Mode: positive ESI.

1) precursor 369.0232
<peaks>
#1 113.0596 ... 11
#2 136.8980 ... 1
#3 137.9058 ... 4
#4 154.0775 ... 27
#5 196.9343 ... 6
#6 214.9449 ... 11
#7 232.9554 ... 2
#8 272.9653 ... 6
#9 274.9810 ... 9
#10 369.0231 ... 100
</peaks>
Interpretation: Reads as inorganic or metal-containing ion. Eluted at 225 s.

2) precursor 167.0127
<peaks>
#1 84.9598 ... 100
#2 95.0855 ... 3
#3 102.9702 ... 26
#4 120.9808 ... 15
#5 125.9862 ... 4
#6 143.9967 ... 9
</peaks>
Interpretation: Reads as inorganic or metal-containing ion. Eluted at 203 s.

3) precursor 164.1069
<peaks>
#1 107.0729 ... 3
#2 121.0885 ... 1
#3 122.0964 ... 36 = C8H12N+ (C2H2O lost)
#4 134.0599 ... 7 = C8H8NO+ (C2H6 lost)
#5 149.0835 ... 16 = C9H11NO+•
#6 164.1070 ... 100 = C10H14NO+ (precursor)
</peaks>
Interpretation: [M+H]+ of C10H13NO, probably 1-[4-(dimethylamino)phenyl]ethanone, CC(=O)c1ccc(N(C)C)cc1. Class: Organooxygen compounds. Eluted at 194 s.
Ranked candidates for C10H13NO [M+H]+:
- 1-[4-(dimethylamino)phenyl]ethanone, CC(=O)c1ccc(N(C)C)cc1 72%
- 1-[3-(dimethylamino)phenyl]ethanone, CC(=O)c1cccc(N(C)C)c1 6%
- none of these 22%

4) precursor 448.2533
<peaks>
#1 89.0597 ... 21 = C4H9O2+
#2 113.0596 ... 18 = C6H9O2+
#3 133.0858 ... 24 = C6H13O3+
#4 163.1117 ... 28 = C11H15O+
#5 173.0961 ... 11 = C12H13O+
#6 177.0910 ... 9 = C11H13O2+
#7 191.1065 ... 100 = C12H15O2+
#8 217.1224 ... 15 = C14H17O2+
#9 219.1018 ... 23 = C13H15O3+
#10 219.1371 ... 10 = C14H19O2+
#11 235.1328 ... 13 = C14H19O3+
#12 237.1119 ... 9 = C13H17O4+
#13 253.1433 ... 16 = C14H21O4+
#14 263.1275 ... 15
#15 281.1379 ... 43
#16 325.1643 ... 13
#17 351.1803 ... 9 = C19H27O6+ (C2H11NO3 lost)
#18 369.1909 ... 79 = C19H29O7+ (C2H9NO2 lost)
</peaks>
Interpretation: C21H38NO9+; most likely C21H34O9 as [M+NH4]+. No structure assigned. Eluted at 213 s.

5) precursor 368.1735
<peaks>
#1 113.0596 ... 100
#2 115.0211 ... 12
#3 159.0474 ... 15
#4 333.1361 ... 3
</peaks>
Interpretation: Candidate ion formulas, none certain: C15H30NO7S+ (score 0.82, explains 100%). If C15H30NO7S+: main product ions: 159.0474 C7H11O2S+, 115.0211 C5H7OS+, 113.0596 C6H9O2+. Eluted at 207 s.

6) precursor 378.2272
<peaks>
#1 107.0490 ... 3
#2 135.0803 ... 45 = C9H11O+
#3 179.1065 ... 100 = C11H15O2+
#4 223.1328 ... 40 = C13H19O3+
</peaks>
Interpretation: [M+NH4]+ of C21H28O5, probably CC(C)(c1ccc(OCCO)cc1)c1ccc(OCCOCCO)cc1. Class: Benzene and substituted derivatives. Eluted at 225 s.
Ranked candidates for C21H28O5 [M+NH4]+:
- CC(C)(c1ccc(OCCO)cc1)c1ccc(OCCOCCO)cc1 81%
- none of these 19%

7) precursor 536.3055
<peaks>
#1 89.0597 ... 4
#2 95.0855 ... 10 = C7H11+
#3 99.0804 ... 4 = C6H11O+
#4 113.0596 ... 100 = C6H9O2+
#5 123.0803 ... 22 = C8H11O+
#6 127.0752 ... 23 = C7H11O2+
#7 133.0858 ... 4 = C6H13O3+
#8 151.0753 ... 8 = C9H11O2+
#9 167.1066 ... 6 = C10H15O2+
#10 195.1015 ... 7 = C11H15O3+
#11 213.1120 ... 20 = C11H17O4+
#12 301.1639 ... 16 = C15H25O6+
</peaks>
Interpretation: C25H46NO11+; most likely C25H42O11 as [M+NH4]+. No structure assigned. Eluted at 243 s.

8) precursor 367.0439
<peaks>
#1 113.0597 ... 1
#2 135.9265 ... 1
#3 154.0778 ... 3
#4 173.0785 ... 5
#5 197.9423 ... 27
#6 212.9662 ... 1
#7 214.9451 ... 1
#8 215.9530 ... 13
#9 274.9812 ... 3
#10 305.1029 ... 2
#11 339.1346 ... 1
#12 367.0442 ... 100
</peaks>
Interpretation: Reads as inorganic or metal-containing ion. Eluted at 192 s.

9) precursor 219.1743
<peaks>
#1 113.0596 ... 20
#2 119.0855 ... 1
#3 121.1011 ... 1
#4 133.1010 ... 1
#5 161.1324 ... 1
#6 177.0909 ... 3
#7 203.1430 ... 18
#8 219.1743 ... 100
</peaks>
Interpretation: Ion formula probably C15H23O+. Eluted at 192 s.

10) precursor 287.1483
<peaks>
#1 81.0700 ... 10 = C6H9+
#2 89.0598 ... 17 = C4H9O2+
#3 95.0491 ... 5 = C6H7O+
#4 99.0440 ... 5 = C5H7O2+
#5 109.0648 ... 16 = C7H9O+
#6 113.0597 ... 100 = C6H9O2+
#7 127.0753 ... 9 = C7H11O2+
#8 133.0858 ... 12 = C6H13O3+
#9 135.1169 ... 4
#10 153.0910 ... 18 = C9H13O2+
#11 179.0154 ... 4
#12 181.0859 ... 47 = C10H13O3+
#13 199.0964 ... 28 = C10H15O4+ (C4H8O2 lost)
#14 211.0051 ... 5
#15 243.1235 ... 4 = C12H19O5+ (C2H4O lost)
#16 246.0212 ... 9
#17 264.0315 ... 10
#18 287.1501 ... 45 = C14H23O6+ (precursor)
</peaks>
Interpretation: C14H23O6+; most likely C14H22O6 as [M+H]+. No structure assigned. This scan alone may not settle the call. Eluted at 199 s.

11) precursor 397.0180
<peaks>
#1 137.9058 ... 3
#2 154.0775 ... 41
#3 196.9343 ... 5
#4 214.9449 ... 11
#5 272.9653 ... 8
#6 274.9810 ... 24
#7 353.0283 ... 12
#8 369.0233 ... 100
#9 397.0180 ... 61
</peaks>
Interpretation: Candidate ion formulas, none certain: C19H14BrN2O3+ (score 0.32, explains 93%). Mass differences fit CO to 369.0233, CO2 to 353.0283. Eluted at 226 s.

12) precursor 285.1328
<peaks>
#1 79.0543 ... 3
#2 87.0441 ... 4
#3 89.0597 ... 49 = C4H9O2+
#4 107.0490 ... 13 = C7H7O+
#5 109.0646 ... 5 = C7H9O+
#6 113.0596 ... 10 = C6H9O2+
#7 114.0631 ... 5
#8 125.0596 ... 52 = C7H9O2+
#9 133.0858 ... 30 = C6H13O3+
#10 151.0754 ... 28 = C9H11O2+
#11 156.0113 ... 3
#12 169.0858 ... 10 = C9H13O3+
#13 179.0702 ... 42 = C10H11O3+
#14 197.0807 ... 100 = C10H13O4+ (C4H8O2 lost)
#15 285.1330 ... 47 = C14H21O6+ (precursor)
</peaks>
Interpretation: Ion formula probably C14H21O6+. Eluted at 205 s.

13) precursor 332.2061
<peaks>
#1 89.0596 ... 6 = C4H9O2+
#2 107.0854 ... 4
#3 109.0648 ... 4
#4 113.0596 ... 100 = C6H9O2+
#5 114.0630 ... 31
#6 127.0752 ... 3
#7 133.0858 ... 3
#8 135.1169 ... 5 = C10H15+
#9 153.0912 ... 4
#10 157.0860 ... 5 = C8H13O3+
#11 158.0896 ... 5
#12 181.0856 ... 15 = C10H13O3+
#13 199.0963 ... 14 = C10H15O4+
#14 206.1044 ... 8
#15 270.0758 ... 18
#16 287.1486 ... 56 = C14H23O6+ (C2H7N lost)
#17 297.1338 ... 3
#18 332.2074 ... 14 = C16H30NO6+ (precursor)
</peaks>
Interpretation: Ion formula probably C16H30NO6+. Eluted at 196 s.

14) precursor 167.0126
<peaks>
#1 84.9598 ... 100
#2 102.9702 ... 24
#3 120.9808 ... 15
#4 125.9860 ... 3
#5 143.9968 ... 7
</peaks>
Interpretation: Reads as inorganic or metal-containing ion. Eluted at 236 s.

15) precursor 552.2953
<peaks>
#1 84.0809 ... 18 = C5H10N+
#2 86.0965 ... 7 = C5H12N+
#3 107.0491 ... 4 = C7H7O+
#4 113.0597 ... 10 = C6H9O2+
#5 119.0491 ... 9 = C8H7O+
#6 133.0648 ... 1 = C9H9O+
#7 135.0804 ... 29 = C9H11O+
#8 145.0647 ... 1 = C10H9O+
#9 161.0961 ... 5 = C11H13O+
#10 166.0861 ... 2 = C9H12NO2+
#11 173.0961 ... 27 = C12H13O+
#12 179.0702 ... 2 = C10H11O3+
#13 194.1175 ... 4 = C11H16NO2+
#14 209.1172 ... 12 = C12H17O3+
#15 250.1436 ... 7 = C14H20NO3+
#16 327.1586 ... 3 = C20H23O4+
#17 386.2329 ... 2 = C23H32NO4+
#18 552.2955 ... 100 = C32H42NO7+ (precursor)
</peaks>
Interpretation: C32H42NO7+; most likely C32H41NO7 as [M+H]+. No structure assigned. Eluted at 222 s.

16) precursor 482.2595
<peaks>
#1 89.0597 ... 11 = C4H9O2+
#2 113.0596 ... 100 = C6H9O2+
#3 133.0858 ... 11 = C6H13O3+
#4 159.0654 ... 4 = C7H11O4+
#5 247.1172 ... 16 = C11H19O6+
#6 291.1436 ... 3
</peaks>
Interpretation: Ion formula probably C21H40NO11+. The call may need more than this one scan. Eluted at 201 s.

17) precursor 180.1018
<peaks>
#1 107.0491 ... 8 = C7H7O+ (C3H7NO lost)
#2 108.0525 ... 16
#3 108.0808 ... 4
#4 120.0443 ... 5 = C7H6NO+ (C3H8O lost)
#5 134.0600 ... 4
#6 135.0804 ... 23 = C9H11O+ (CH3NO lost)
#7 136.0838 ... 100
#8 137.0471 ... 28 = C7H7NO2+•
#9 152.0706 ... 99 = C8H10NO2+ (C2H4 lost)
#10 165.0785 ... 25 = C9H11NO2+•
#11 180.1005 ... 100 = C10H14NO2+ (precursor)
</peaks>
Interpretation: C10H14NO2+; most likely C10H13NO2 as [M+H]+. No structure assigned. Eluted at 224 s.
Ranked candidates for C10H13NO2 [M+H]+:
- ethyl 4-(methylamino)benzoate, CCOC(=O)c1ccc(NC)cc1 54%
- none of these 46%

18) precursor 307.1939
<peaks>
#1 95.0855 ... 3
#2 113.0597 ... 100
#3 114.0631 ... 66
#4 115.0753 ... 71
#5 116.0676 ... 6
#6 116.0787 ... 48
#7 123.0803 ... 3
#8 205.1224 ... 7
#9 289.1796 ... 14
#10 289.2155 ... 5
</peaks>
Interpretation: Small ions: 115.0753 C6H11O2+. Eluted at 241 s.

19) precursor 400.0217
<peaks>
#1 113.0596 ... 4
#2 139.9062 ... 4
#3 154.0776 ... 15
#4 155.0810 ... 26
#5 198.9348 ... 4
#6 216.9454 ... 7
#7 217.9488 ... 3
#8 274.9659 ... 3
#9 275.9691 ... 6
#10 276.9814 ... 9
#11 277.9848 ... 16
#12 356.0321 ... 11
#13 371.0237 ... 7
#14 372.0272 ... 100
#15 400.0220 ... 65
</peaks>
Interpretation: Mass differences fit CO to 372.0272, CO2 to 356.0321. Eluted at 244 s.

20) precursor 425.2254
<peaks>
#1 113.0596 ... 18 = C6H9O2+
#2 277.1518 ... 2 = C13H22N2NaO3+
#3 337.2093 ... 5 = C16H30N2NaO4+ (C3H4O3 lost)
#4 339.1890 ... 39 = C15H28N2NaO5+ (C4H6O2 lost)
#5 381.2358 ... 3 = C18H34N2NaO5+ (CO2 lost)
#6 425.2257 ... 100 = C19H34N2NaO7+ (precursor)
</peaks>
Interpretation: C19H34N2NaO7+; most likely C19H34N2O7 as [M+Na]+. No structure assigned. Eluted at 224 s.
Ranked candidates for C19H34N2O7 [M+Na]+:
- C=C(C)C(=O)OCCOC(=O)NCC(C)(C)CC(C)CCNC(=O)OCCO 11%
- C=C(C)C(=O)OCCOC(=O)NCCC(C)CC(C)(C)CNC(=O)OCCO 9%
- C=C(C)C(=O)OCCOC(=O)NCC(C)CC(C)(C)CCNC(=O)OCCO (in silico) 7%
- C=C(C)C(=O)OCCOC(=O)NCCC(C)(C)CC(C)CNC(=O)OCCO (in silico) 6%
- none of these 67%

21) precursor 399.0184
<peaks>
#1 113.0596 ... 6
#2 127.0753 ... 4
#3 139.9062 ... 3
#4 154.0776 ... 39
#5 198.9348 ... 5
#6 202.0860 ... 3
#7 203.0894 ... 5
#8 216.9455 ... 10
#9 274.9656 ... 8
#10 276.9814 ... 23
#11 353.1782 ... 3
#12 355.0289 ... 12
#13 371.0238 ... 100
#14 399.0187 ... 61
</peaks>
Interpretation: Candidate ion formulas, none certain: C15H16BrN2O6+ (score 0.27, explains 82%). Mass differences fit CO to 371.0238, CO2 to 355.0289. Small ions: 113.0596 C6H9O2+. Eluted at 227 s.

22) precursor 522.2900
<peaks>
#1 89.0597 ... 13 = C4H9O2+
#2 109.0647 ... 8 = C7H9O+
#3 113.0596 ... 10 = C6H9O2+
#4 121.1010 ... 4
#5 133.0858 ... 16 = C6H13O3+
#6 149.0960 ... 12 = C10H13O+
#7 177.0909 ... 36 = C11H13O2+
#8 195.1014 ... 4
#9 221.1171 ... 6 = C13H17O3+
#10 239.1276 ... 39 = C13H19O4+
#11 267.1223 ... 100 = C14H19O5+
#12 311.1483 ... 3
#13 327.1797 ... 24 = C17H27O6+
#14 355.1750 ... 28
#15 399.2010 ... 4
</peaks>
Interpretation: C24H44NO11+; most likely C24H40O11 as [M+NH4]+. No structure assigned. Eluted at 201 s.

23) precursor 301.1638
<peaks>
#1 87.0441 ... 5 = C4H7O2+
#2 89.0597 ... 25 = C4H9O2+
#3 95.0855 ... 42 = C7H11+
#4 109.0647 ... 11 = C7H9O+
#5 123.0803 ... 100 = C8H11O+
#6 133.0858 ... 19 = C6H13O3+
#7 141.0908 ... 4 = C8H13O2+
#8 151.0753 ... 43 = C9H11O2+
#9 157.0495 ... 22 = C7H9O4+
#10 167.1066 ... 23 = C10H15O2+
#11 169.0858 ... 38 = C9H13O3+
#12 195.1014 ... 39 = C11H15O3+
#13 213.1120 ... 93 = C11H17O4+ (C4H8O2 lost)
#14 257.1381 ... 17 = C13H21O5+ (C2H4O lost)
#15 301.1640 ... 25 = C15H25O6+ (precursor)
</peaks>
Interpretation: Ion formula probably C15H25O6+. This ion alone may not settle the call. Eluted at 216 s.

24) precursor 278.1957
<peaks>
#1 83.0856 ... 4 = C6H11+
#2 89.0597 ... 86 = C4H9O2+
#3 133.0858 ... 100 = C6H13O3+
#4 136.0756 ... 3
#5 155.1066 ... 18
#6 172.1331 ... 9 = C9H18NO2+
#7 178.0861 ... 22
#8 208.0967 ... 9
#9 236.1280 ... 4
</peaks>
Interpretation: C13H28NO5+; most likely C13H24O5 as [M+NH4]+. No structure assigned. Eluted at 195 s.

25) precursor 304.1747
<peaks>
#1 89.0597 ... 14 = C4H9O2+
#2 95.0491 ... 5 = C6H7O+
#3 109.0648 ... 4 = C7H9O+
#4 113.0596 ... 100 = C6H9O2+
#5 114.0630 ... 20
#6 127.0753 ... 8 = C7H11O2+
#7 129.0545 ... 6 = C6H9O3+
#8 130.0580 ... 4
#9 133.0858 ... 15 = C6H13O3+
#10 139.0751 ... 4 = C8H11O2+
#11 141.0546 ... 6 = C7H9O3+
#12 153.0910 ... 7 = C9H13O2+
#13 181.0858 ... 23
#14 199.0964 ... 21 = C10H15O4+
#15 241.1434 ... 5 = C13H21O4+ (CH5NO2 lost)
#16 287.1486 ... 63 = C14H23O6+ (NH3 lost)
</peaks>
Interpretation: Ion formula probably C14H26NO6+. Eluted at 199 s.

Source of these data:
Source: Homo sapiens
Acquired on: Q Exactive
Study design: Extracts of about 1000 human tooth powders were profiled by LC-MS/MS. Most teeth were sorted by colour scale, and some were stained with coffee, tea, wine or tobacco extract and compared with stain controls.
Clinical group: no disease reported
Extract: methanol-water (1:1)
Material: tooth powder
Method: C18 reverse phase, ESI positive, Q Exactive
Project: phase2 1000 teeth
Accession: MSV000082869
